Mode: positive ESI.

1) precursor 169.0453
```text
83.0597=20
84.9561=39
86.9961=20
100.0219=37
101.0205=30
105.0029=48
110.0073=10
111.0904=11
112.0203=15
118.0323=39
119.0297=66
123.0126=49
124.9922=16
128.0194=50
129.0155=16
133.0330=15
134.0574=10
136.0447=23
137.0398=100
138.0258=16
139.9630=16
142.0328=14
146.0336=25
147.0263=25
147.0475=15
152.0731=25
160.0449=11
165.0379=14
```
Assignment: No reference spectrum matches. No confident formula. Precursor loses HCN to 142.0328. Observed at 0.3 min.

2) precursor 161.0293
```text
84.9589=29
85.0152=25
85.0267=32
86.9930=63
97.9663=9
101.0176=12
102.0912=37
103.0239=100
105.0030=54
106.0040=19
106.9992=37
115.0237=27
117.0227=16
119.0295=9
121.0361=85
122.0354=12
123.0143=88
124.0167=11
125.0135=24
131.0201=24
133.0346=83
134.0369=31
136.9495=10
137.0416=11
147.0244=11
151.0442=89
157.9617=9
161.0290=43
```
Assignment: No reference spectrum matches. No confident formula. Precursor loses CO to 133.0346, CH2O2 to 115.0237. Observed at 0.4 min.

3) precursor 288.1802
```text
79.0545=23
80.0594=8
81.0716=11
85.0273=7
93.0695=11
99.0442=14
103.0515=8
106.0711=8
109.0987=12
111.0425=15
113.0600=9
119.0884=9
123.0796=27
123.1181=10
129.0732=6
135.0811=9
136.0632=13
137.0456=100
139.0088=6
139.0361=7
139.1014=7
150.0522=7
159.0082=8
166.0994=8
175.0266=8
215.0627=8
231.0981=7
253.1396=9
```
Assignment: Ion formula probably C14H26NO5+. Observed at 2.4 min.
Fragment ions: m/z 253.1396 C14H21O4+ (H2O + NH3 lost); m/z 135.0811 C9H11O+ (C5H15NO4 lost); m/z 123.0796 C8H11O+ (C6H15NO4 lost); m/z 113.0600 C6H9O2+ (C8H17NO3 lost); m/z 111.0425 C6H7O2+ (C8H19NO3 lost); m/z 99.0442 C5H7O2+ (C9H19NO3 lost); m/z 93.0695 C7H9+ (C7H17NO5 lost); m/z 85.0273 C4H5O2+; m/z 79.0545 C6H7+

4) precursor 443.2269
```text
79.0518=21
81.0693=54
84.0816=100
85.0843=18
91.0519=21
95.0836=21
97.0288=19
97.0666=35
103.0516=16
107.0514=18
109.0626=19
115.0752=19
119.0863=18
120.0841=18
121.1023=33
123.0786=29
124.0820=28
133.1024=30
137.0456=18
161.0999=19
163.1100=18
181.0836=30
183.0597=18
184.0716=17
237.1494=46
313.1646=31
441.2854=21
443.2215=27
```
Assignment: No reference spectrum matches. No confident formula. Small ions: 84.0816 C5H10N+. Observed at 2.6 min.

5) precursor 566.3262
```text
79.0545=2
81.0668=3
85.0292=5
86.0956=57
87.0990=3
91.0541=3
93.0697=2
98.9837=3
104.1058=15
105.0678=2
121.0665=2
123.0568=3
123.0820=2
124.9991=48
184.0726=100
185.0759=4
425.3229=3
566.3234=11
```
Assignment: Ion formula probably C30H49NO7P+. Observed at 2.8 min.
Fragment ions: m/z 566.3234 precursor; m/z 104.1058 C5H14NO+; m/z 86.0956 C5H12N+; m/z 85.0292 C4H5O2+

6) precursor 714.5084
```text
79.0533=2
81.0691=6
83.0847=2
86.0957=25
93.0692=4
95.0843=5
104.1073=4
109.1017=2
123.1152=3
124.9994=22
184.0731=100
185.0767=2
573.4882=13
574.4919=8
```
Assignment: Ion formula probably C39H73NO8P+. Observed at 5.1 min.
Fragment ions: m/z 574.4919 C33H69NO4P+ (C6H4O4 lost); m/z 573.4882 C37H65O4+ (C2H8NO4P lost); m/z 95.0843 C7H11+; m/z 86.0957 C5H12N+; m/z 81.0691 C6H9+

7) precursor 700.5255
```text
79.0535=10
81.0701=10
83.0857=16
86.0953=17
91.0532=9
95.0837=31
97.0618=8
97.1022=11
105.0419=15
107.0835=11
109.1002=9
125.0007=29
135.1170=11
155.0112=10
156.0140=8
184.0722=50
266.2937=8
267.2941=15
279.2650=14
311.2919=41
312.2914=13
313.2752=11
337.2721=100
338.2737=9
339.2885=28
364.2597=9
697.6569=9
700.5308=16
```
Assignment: Ion formula probably C39H75NO7P+. Observed at 8.6 min.
Fragment ions: m/z 700.5308 precursor; m/z 339.2885 C21H39O3+; m/z 337.2721 C21H37O3+; m/z 311.2919 C20H39O2+; m/z 279.2650 C19H35O+; m/z 135.1170 C10H15+; m/z 109.1002 C8H13+; m/z 107.0835 C8H11+; m/z 97.1022 C7H13+; m/z 95.0837 C7H11+; m/z 91.0532 C7H7+; m/z 86.0953 C5H12N+; m/z 83.0857 C6H11+; m/z 81.0701 C6H9+; m/z 79.0535 C6H7+

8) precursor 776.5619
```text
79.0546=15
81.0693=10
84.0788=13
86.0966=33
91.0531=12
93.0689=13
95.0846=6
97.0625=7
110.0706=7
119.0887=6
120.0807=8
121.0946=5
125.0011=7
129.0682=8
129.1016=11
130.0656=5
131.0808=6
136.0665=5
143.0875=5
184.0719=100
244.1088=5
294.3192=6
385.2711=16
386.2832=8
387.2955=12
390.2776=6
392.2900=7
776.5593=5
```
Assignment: Ion formula probably C45H79NO7P+. Observed at 9.0 min.
Fragment ions: m/z 776.5593 precursor; m/z 130.0656 C9H8N+; m/z 129.0682 C10H9+; m/z 120.0807 C8H10N+; m/z 97.0625 C6H9O+; m/z 95.0846 C7H11+; m/z 93.0689 C7H9+; m/z 91.0531 C7H7+; m/z 86.0966 C5H12N+; m/z 84.0788 C5H10N+; m/z 81.0693 C6H9+; m/z 79.0546 C6H7+

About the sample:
Organism or sample type: Mus musculus
MS platform: maXis
This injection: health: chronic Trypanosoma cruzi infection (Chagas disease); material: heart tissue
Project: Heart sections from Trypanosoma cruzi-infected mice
